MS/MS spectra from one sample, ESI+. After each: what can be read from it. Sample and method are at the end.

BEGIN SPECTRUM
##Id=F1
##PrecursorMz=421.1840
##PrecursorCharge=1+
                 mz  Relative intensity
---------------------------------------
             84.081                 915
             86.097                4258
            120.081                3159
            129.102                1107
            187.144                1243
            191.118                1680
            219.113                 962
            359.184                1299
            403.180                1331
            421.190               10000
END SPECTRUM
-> By mass alone: 129.102 C6H13N2O+, 120.081 C8H10N+, 86.097 C5H12N+, 84.081 C5H10N+. Possible markers: 120.081 (phenylalanine immonium), 86.097 (leucine or isoleucine immonium), 84.081 (lysine or pipecolate immonium). Eluted at 4.9 min.

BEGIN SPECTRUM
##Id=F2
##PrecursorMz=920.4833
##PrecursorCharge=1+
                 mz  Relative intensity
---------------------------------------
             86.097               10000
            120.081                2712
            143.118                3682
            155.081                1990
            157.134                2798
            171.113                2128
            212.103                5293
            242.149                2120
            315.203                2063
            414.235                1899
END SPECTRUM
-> By mass alone: 157.134 C8H17N2O+, 143.118 C7H15N2O+, 120.081 C8H10N+, 86.097 C5H12N+. Possible markers: 120.081 (phenylalanine immonium), 86.097 (leucine or isoleucine immonium). Eluted at 4.9 min.

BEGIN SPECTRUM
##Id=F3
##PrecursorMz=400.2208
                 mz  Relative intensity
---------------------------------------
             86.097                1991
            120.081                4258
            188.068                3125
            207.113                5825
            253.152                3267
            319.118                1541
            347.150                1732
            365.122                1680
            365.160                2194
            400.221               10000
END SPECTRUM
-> Tentatively Val-Ile-Phe, CCC(C)C(NC(=O)C(N)C(C)C)C(=O)NC(Cc1ccccc1)C(=O)O or a related isomer (C20H31N3O4, [M+Na]+). Class: Polypeptides. This ion alone may not settle the call. Eluted at 5.0 min.
Peak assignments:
  86.097 C5H12N+
  120.081 C8H10N+
  188.068 C9H11NNaO2+
  207.113 C11H15N2O2+ (C9H16NNaO2 lost)
  253.152 C11H22N2NaO3+ (C9H9NO lost)
  400.221 C20H31N3NaO4+ precursor

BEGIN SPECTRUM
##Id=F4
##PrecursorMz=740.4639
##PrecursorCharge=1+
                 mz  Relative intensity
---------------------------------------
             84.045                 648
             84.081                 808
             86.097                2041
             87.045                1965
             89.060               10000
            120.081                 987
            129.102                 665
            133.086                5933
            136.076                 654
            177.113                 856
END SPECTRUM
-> Ion formula probably C32H70NO17+. Class: Organooxygen compounds. Eluted at 5.0 min.
Peak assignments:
  87.045 C4H7O2+
  89.060 C4H9O2+
  133.086 C6H13O3+
  177.113 C8H17O4+

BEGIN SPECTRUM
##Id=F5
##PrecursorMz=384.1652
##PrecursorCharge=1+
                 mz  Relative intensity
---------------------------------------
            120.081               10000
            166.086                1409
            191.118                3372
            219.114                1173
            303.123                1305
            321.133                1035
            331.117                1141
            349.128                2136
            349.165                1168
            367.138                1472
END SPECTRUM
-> Losses from the precursor: NH3 to 367.138, H2O + NH3 to 349.128. By mass alone: 120.081 C8H10N+. Possible markers: 120.081 (phenylalanine immonium). Eluted at 5.0 min.

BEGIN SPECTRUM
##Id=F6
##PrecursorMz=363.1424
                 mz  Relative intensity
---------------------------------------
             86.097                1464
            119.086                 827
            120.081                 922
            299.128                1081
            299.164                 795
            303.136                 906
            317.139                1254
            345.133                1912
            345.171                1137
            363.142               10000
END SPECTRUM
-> Losses from the precursor: H2O to 345.133, CH2O2 to 317.139, CH2O2 + H2O to 299.128. By mass alone: 120.081 C8H10N+, 119.086 C9H11+, 86.097 C5H12N+. Possible markers: 120.081 (phenylalanine immonium), 86.097 (leucine or isoleucine immonium). Eluted at 5.0 min.

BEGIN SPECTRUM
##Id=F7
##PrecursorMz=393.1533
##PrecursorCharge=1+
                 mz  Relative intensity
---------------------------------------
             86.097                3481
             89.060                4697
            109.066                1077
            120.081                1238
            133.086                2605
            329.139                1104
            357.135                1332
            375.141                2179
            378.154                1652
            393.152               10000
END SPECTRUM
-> By mass alone: 133.086 C6H13O3+, 120.081 C8H10N+, 89.060 C4H9O2+, 86.097 C5H12N+. Possible markers: 133.086 (polyethylene glycol unit), 120.081 (phenylalanine immonium), 89.060 (polyethylene glycol unit). Eluted at 5.0 min.

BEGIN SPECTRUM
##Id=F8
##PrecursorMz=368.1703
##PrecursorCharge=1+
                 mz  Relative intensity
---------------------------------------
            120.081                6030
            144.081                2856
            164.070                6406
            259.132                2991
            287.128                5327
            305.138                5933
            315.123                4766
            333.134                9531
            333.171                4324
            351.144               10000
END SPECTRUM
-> Tentative formulas, best first: C18H26NO7+ (66% of fragment height). If C18H26NO7+: fragments: 351.144 C18H23O7+, 333.134 C18H21O6+, 315.123 C18H19O5+, 305.138 C17H21O5+, 287.128 C17H19O4+, 259.132 C16H19O3+, 164.070 C9H10NO2+. Losses from the precursor: NH3 to 351.144, H2O + NH3 to 333.134. Eluted at 5.0 min.

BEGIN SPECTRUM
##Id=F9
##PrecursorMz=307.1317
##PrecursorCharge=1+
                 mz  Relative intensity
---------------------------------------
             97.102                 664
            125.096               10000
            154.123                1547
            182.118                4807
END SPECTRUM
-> C12H23N2O5S+; most likely C12H22N2O5S as [M+H]+. No structure assigned. Class: Carboxylic acids and derivatives. This scan alone may not settle the call. Eluted at 5.1 min.
Peak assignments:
  97.102 C7H13+
  125.096 C8H13O+ (C4H10N2O4S lost)
  154.123 C9H16NO+ (C3H7NO4S lost)
  182.118 C10H16NO2+ (C2H7NO3S lost)
Chance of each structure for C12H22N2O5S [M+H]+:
  CCCCCC=CC(=O)NCC(=O)NCCS(=O)(=O)O (in silico), p=0.15
  something else, p=0.85

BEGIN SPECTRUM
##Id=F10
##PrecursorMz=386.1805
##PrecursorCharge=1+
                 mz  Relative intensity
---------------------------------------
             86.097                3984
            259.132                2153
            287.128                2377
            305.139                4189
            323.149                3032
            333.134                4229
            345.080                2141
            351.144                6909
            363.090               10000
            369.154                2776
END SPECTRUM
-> The ion is C18H28NO8+. Eluted at 5.1 min.
Peak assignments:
  259.132 C16H19O3+ (C2H9NO5 lost)
  287.128 C17H19O4+ (CH9NO4 lost)
  305.139 C17H21O5+ (CH7NO3 lost)
  323.149 C17H23O6+ (CH5NO2 lost)
  333.134 C18H21O6+ (2 H2O + NH3 lost)
  351.144 C18H23O7+ (H2O + NH3 lost)
  369.154 C18H25O8+ (NH3 lost)

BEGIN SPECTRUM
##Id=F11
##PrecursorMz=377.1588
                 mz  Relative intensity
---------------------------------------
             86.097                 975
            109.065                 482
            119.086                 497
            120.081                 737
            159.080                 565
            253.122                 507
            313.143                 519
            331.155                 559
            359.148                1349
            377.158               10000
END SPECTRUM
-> Losses from the precursor: H2O to 359.148, CH2O2 to 331.155, CH2O2 + H2O to 313.143. By mass alone: 120.081 C8H10N+, 119.086 C9H11+, 109.065 C7H9O+. Possible markers: 120.081 (phenylalanine immonium). Eluted at 5.1 min.

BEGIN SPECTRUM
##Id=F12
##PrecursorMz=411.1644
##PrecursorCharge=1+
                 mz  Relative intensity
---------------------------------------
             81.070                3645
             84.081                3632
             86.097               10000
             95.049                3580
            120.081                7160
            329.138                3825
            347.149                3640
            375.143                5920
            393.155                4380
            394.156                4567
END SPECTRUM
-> Losses from the precursor: H2O to 393.155, 2 H2O to 375.143, CH2O2 + H2O to 347.149. By mass alone: 120.081 C8H10N+, 95.049 C6H7O+, 86.097 C5H12N+, 84.081 C5H10N+, 81.070 C6H9+. Possible markers: 120.081 (phenylalanine immonium), 86.097 (leucine or isoleucine immonium), 84.081 (lysine or pipecolate immonium). Eluted at 5.1 min.

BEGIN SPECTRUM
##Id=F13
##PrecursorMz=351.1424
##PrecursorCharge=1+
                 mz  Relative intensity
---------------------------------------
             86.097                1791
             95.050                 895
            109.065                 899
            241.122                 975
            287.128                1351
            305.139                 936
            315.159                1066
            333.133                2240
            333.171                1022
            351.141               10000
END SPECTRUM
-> Losses from the precursor: H2O to 333.133, CH2O2 to 305.139. By mass alone: 109.065 C7H9O+, 95.050 C6H7O+, 86.097 C5H12N+. Possible markers: 86.097 (leucine or isoleucine immonium). Eluted at 5.2 min.

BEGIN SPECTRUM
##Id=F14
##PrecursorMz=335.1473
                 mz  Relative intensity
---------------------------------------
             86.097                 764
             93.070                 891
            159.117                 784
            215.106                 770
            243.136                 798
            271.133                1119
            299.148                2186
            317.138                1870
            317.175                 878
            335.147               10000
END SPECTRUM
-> Losses from the precursor: H2O to 317.138. By mass alone: 159.117 C12H15+, 93.070 C7H9+, 86.097 C5H12N+. Possible markers: 86.097 (leucine or isoleucine immonium). Eluted at 5.2 min.

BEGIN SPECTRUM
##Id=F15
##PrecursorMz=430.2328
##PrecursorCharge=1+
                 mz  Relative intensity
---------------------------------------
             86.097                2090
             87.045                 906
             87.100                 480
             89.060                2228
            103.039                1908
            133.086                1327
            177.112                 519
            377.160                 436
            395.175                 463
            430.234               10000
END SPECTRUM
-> Tentative formulas, best first: C23H32N3O5+ (72% of fragment height). By mass alone: 133.086 C6H13O3+, 103.039 C4H7O3+, 89.060 C4H9O2+, 87.045 C4H7O2+, 86.097 C5H12N+. Possible markers: 133.086 (polyethylene glycol unit), 89.060 (polyethylene glycol unit), 86.097 (leucine or isoleucine immonium). Eluted at 5.2 min.

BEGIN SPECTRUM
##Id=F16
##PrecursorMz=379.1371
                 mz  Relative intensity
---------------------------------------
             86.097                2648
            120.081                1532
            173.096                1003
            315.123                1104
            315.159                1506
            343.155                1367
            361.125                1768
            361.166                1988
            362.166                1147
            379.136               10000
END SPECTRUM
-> Losses from the precursor: CH2O2 + H2O to 315.123. By mass alone: 120.081 C8H10N+, 86.097 C5H12N+. Possible markers: 120.081 (phenylalanine immonium), 86.097 (leucine or isoleucine immonium). Eluted at 5.2 min.

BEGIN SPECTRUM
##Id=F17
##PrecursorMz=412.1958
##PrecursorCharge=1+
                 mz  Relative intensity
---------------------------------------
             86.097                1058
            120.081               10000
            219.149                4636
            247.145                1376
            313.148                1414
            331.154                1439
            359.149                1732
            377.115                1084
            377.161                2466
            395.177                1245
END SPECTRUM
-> Ion formula probably C20H30NO8+. Eluted at 5.3 min.
Peak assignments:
  331.154 C19H23O5+ (CH7NO3 lost)
  359.149 C20H23O6+ (2 H2O + NH3 lost)

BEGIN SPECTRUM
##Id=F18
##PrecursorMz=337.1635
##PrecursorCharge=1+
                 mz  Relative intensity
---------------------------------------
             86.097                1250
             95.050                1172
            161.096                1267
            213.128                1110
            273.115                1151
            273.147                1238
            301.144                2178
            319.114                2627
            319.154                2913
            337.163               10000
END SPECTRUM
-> Losses from the precursor: H2O to 319.154, 2 H2O to 301.144, CH2O2 + H2O to 273.147. By mass alone: 95.050 C6H7O+, 86.097 C5H12N+. Possible markers: 86.097 (leucine or isoleucine immonium). Eluted at 5.3 min.

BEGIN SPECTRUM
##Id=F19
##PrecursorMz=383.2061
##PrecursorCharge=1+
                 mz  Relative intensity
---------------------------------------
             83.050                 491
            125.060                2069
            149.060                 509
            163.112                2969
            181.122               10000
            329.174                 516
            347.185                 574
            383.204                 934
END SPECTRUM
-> C20H31O7+; most likely C20H30O7 as [M+H]+. No structure assigned. Eluted at 5.3 min.
Peak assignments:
  83.050 C5H7O+
  125.060 C7H9O2+
  149.060 C9H9O2+
  163.112 C11H15O+
  181.122 C11H17O2+
  347.185 C20H27O5+ (2 H2O lost)
  383.204 C20H31O7+ precursor

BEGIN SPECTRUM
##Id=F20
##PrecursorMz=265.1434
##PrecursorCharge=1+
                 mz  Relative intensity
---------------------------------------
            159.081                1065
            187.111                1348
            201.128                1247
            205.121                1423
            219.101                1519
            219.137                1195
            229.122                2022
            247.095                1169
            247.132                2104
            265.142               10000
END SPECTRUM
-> C15H21O4+; most likely C15H20O4 as [M+H]+. No structure assigned. Eluted at 5.3 min.
Peak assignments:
  159.081 C11H11O+ (C4H10O3 lost)
  187.111 C13H15O+ (C2H6O3 lost)
  201.128 C14H17O+ (CH2O2 + H2O lost)
  219.101 C13H15O3+ (C2H6O lost)
  229.122 C15H17O2+ (2 H2O lost)
  247.132 C15H19O3+ (H2O lost)
  265.142 C15H21O4+ precursor
Chance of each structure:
  artemisinin, CC1CCC2C(C)C(=O)OC3OC4(C)CCC1C32OO4 as [M+H-H2O]+, p=0.16
  Burrodin, C=C1C(=O)OC2CC(C)C3C(O)CC(=O)C3(C)CC12 as [M+H]+, p=0.09
  CC1=C2C3OC(=O)C(C)C3(O)CCC2(C)CCC1=O as [M+H]+, p=0.03
  something else, p=0.72

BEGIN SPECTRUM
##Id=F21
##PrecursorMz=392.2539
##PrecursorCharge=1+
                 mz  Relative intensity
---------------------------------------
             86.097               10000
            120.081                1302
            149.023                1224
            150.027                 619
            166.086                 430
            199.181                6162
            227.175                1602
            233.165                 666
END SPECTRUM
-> Tentatively Leu-Leu-Phe, CC(C)CC(N)C(=O)NC(CC(C)C)C(=O)NC(Cc1ccccc1)C(=O)O or a related isomer (C21H33N3O4, [M+H]+). Class: Polypeptides. Eluted at 5.4 min.
Peak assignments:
  86.097 C5H12N+
  120.081 C8H10N+
  149.023 C8H5O3+
  166.086 C9H12NO2+
  199.181 C11H23N2O+ (C10H11NO3 lost)
  227.175 C12H23N2O2+ (C9H11NO2 lost)
  233.165 C14H21N2O+ (C7H13NO3 lost)
Chance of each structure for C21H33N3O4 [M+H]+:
  Leu-Leu-Phe, CC(C)CC(N)C(=O)NC(CC(C)C)C(=O)NC(Cc1ccccc1)C(=O)O, p=0.21
  Ile-Leu-Phe, CCC(C)C(N)C(=O)NC(CC(C)C)C(=O)NC(Cc1ccccc1)C(=O)O, p=0.05
  Leu-Ile-Phe, CCC(C)C(NC(=O)C(N)CC(C)C)C(=O)NC(Cc1ccccc1)C(=O)O, p=0.05
  Ile-Ile-Phe, CCC(C)C(N)C(=O)NC(C(=O)NC(Cc1ccccc1)C(=O)O)C(C)CC, p=0.04
  something else, p=0.65

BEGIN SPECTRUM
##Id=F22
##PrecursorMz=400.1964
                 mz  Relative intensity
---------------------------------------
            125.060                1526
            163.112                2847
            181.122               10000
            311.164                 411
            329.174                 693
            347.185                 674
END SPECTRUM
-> C19H30NO8+; most likely C19H26O8 as [M+NH4]+. No structure assigned. Eluted at 5.5 min.
Peak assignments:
  125.060 C7H9O2+
  163.112 C11H15O+
  181.122 C11H17O2+

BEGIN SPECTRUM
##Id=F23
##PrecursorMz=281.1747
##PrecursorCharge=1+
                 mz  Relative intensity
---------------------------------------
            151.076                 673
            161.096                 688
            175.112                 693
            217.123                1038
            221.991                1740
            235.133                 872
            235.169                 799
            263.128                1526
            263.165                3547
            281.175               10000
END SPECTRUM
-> C16H25O4+; most likely C16H24O4 as [M+H]+. No structure assigned. Eluted at 5.6 min.
Peak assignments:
  151.076 C9H11O2+ (C7H14O2 lost)
  161.096 C11H13O+ (C5H12O3 lost)
  175.112 C12H15O+ (C4H10O3 lost)
  217.123 C14H17O2+ (C2H8O2 lost)
  235.133 C14H19O3+ (C2H6O lost)
  235.169 C15H23O2+ (CH2O2 lost)
  263.165 C16H23O3+ (H2O lost)
  281.175 C16H25O4+ precursor

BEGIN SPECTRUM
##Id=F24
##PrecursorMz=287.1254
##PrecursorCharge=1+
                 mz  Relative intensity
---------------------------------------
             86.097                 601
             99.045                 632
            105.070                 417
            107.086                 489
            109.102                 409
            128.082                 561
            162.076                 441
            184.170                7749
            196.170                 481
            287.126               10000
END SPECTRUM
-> Ion formula probably C15H20NaO4+. Eluted at 5.6 min.

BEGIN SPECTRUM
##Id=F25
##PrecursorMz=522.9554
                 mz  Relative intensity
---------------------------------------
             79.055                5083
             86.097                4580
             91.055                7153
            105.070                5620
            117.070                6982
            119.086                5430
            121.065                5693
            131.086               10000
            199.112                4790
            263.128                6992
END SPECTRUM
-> By mass alone: 131.086 C10H11+, 121.065 C8H9O+, 119.086 C9H11+, 117.070 C9H9+, 105.070 C8H9+, 91.055 C7H7+, 86.097 C5H12N+. Possible markers: 91.055 (benzyl or tropylium), 86.097 (leucine or isoleucine immonium). Eluted at 5.7 min.

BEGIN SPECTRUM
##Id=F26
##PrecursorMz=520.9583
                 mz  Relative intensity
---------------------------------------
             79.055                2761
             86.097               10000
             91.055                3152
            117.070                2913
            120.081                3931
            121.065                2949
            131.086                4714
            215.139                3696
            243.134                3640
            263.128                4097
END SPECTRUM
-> By mass alone: 131.086 C10H11+, 121.065 C8H9O+, 120.081 C8H10N+, 117.070 C9H9+, 91.055 C7H7+, 86.097 C5H12N+, 79.055 C6H7+. Possible markers: 120.081 (phenylalanine immonium), 91.055 (benzyl or tropylium), 86.097 (leucine or isoleucine immonium). Eluted at 5.7 min.

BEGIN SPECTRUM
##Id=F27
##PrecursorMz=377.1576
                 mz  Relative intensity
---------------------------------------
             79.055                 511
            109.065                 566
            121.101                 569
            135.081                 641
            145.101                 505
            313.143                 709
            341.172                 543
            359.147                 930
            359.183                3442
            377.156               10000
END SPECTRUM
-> Losses from the precursor: H2O to 359.147, CH2O2 + H2O to 313.143. By mass alone: 145.101 C11H13+, 135.081 C9H11O+, 121.101 C9H13+, 109.065 C7H9O+, 79.055 C6H7+. Eluted at 5.8 min.

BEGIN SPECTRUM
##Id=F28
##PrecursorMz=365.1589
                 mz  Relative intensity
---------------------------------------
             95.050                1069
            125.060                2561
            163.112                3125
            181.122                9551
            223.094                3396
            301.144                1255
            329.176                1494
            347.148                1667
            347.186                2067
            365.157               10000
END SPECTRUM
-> Losses from the precursor: H2O to 347.148, CH2O2 + H2O to 301.144. By mass alone: 163.112 C11H15O+, 125.060 C7H9O2+, 95.050 C6H7O+. Eluted at 5.8 min.

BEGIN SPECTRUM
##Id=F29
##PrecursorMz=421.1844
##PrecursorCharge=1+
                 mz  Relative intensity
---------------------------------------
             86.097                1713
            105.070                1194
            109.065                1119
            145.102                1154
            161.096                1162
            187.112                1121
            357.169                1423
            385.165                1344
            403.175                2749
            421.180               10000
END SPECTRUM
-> Tentative formulas, best first: C21H26N4NaO4+ (100% of fragment height). Losses from the precursor: H2O to 403.175, 2 H2O to 385.165, CH2O2 + H2O to 357.169. By mass alone: 145.102 C11H13+, 109.065 C7H9O+, 105.070 C8H9+, 86.097 C5H12N+. Possible markers: 86.097 (leucine or isoleucine immonium). Eluted at 5.8 min.

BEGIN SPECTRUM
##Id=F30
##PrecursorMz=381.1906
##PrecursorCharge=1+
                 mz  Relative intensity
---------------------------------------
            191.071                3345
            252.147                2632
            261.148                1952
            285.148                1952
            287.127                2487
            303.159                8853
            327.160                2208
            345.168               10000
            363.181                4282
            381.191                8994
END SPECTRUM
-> Losses from the precursor: H2O to 363.181, 3 H2O to 327.160. Eluted at 5.9 min.

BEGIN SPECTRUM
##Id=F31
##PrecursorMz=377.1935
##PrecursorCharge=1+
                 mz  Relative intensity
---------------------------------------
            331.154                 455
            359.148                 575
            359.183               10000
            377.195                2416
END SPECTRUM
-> C19H30NaO6+; most likely C19H30O6 as [M+Na]+. No structure assigned. Eluted at 6.0 min.
Peak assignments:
  359.183 C19H28NaO5+ (H2O lost)
  377.195 C19H30NaO6+ precursor

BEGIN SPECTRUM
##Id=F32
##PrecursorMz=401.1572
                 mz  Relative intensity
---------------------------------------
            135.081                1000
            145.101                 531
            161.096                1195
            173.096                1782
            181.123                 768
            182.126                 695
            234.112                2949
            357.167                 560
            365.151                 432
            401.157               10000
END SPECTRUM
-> Losses from the precursor: CO2 to 357.167. By mass alone: 145.101 C11H13+, 135.081 C9H11O+. Eluted at 6.1 min.

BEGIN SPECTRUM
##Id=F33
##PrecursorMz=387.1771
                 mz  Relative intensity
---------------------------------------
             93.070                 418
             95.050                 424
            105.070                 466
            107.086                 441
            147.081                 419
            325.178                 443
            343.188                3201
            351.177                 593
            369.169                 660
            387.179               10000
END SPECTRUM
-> C20H28NaO6+; most likely C20H28O6 as [M+Na]+. No structure assigned. Eluted at 6.3 min.
Peak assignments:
  93.070 C7H9+
  95.050 C6H7O+
  105.070 C8H9+
  107.086 C8H11+
  147.081 C10H11O+
  325.178 C19H26NaO3+ (CH2O3 lost)
  343.188 C19H28NaO4+ (CO2 lost)
  387.179 C20H28NaO6+ precursor

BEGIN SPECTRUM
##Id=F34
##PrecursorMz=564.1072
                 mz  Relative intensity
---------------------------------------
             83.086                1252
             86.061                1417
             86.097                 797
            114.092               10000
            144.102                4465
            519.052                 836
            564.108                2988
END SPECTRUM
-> By mass alone: 144.102 C7H14NO2+, 114.092 C6H12NO+, 86.097 C5H12N+, 86.061 C4H8NO+, 83.086 C6H11+. Eluted at 6.4 min.

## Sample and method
Source given for the study: environmental samples
Instrument: Q Exactive
Study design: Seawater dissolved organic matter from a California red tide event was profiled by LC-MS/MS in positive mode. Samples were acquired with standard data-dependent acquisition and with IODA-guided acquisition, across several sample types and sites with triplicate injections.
Material: seawater dissolved organic matter
Method: IODA acquisition, positive mode
Data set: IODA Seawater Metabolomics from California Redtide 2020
